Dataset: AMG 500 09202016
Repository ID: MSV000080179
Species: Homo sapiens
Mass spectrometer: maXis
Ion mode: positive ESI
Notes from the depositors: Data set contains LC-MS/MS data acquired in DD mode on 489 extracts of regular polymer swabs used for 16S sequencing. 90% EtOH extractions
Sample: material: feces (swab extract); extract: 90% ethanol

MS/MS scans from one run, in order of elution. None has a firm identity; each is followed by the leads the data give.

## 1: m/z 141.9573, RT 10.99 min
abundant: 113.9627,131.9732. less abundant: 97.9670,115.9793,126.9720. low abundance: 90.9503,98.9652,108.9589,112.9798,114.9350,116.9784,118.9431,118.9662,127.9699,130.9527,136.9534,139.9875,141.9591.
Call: Reads as inorganic or metal-containing ion. (p = 0.80)

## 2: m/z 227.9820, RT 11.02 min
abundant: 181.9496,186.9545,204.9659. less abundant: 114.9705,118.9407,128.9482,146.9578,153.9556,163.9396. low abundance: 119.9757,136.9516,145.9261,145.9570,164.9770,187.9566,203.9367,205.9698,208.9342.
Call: Reads as inorganic or metal-containing ion. (p = 0.80)

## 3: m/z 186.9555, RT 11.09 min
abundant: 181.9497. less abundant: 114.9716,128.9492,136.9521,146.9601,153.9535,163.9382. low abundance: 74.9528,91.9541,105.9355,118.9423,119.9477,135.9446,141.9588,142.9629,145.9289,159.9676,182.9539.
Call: Reads as inorganic or metal-containing ion. (p = 0.80)

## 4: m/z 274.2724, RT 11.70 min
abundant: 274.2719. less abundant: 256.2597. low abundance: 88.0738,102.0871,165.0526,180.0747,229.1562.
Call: The ion is C16H36NO2+. A better scan would help confirm this.

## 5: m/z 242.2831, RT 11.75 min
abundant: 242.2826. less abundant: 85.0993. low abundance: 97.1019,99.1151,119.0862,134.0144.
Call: The ion is C16H36N+. A better scan would help confirm this.

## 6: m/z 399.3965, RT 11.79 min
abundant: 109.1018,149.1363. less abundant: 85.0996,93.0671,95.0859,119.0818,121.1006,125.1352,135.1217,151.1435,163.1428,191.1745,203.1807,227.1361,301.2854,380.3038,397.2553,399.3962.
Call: Ion formula probably C29H51+. A better scan would help confirm this. Some main peaks are unassigned, so the spectrum may be mixed.

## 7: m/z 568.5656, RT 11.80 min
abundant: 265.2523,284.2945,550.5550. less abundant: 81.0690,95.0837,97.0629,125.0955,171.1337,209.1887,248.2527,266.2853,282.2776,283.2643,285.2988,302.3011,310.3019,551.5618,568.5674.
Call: Likely formula C36H73NO3 ([M+H]+, ion C36H74NO3+). (p = 0.98).
Peak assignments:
  568.5674 precursor
  550.5550 C36H72NO2+ loss of H2O
  302.3011 C18H40NO2+
  284.2945 C18H38NO+
  282.2776 C18H36NO+
  265.2523 C18H33O+
  209.1887 C14H25O+
  125.0955 C8H13O+
  81.0690 C6H9+
Candidates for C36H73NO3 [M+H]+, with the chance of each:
  (2-amino-3-hydroxyoctadecyl) octadecanoate, CCCCCCCCCCCCCCCCCC(=O)OCC(N)C(O)CCCCCCCCCCCCCCC 16%
  something else 84%

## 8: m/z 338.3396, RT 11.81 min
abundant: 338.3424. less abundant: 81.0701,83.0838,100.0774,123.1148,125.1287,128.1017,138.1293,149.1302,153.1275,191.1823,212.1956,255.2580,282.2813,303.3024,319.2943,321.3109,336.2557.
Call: Losses from the precursor: NH3 to 321.3109. By mass alone: 83.0838 C6H11+, 81.0701 C6H9+.
